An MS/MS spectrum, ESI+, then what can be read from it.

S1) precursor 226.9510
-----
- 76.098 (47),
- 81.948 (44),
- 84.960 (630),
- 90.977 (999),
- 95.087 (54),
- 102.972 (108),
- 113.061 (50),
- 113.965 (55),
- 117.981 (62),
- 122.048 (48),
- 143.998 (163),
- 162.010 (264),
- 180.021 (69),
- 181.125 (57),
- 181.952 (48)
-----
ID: Probably not a sample metabolite as such: salt cluster ion, C3HO4F3Na3+. This scan alone may not settle the call. (p = 0.92). It comes off at 0.7 min.

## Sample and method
Species named by the depositors: Law enforcement seizures, Powder
Material: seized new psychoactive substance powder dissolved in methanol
Extract: methanol
Study: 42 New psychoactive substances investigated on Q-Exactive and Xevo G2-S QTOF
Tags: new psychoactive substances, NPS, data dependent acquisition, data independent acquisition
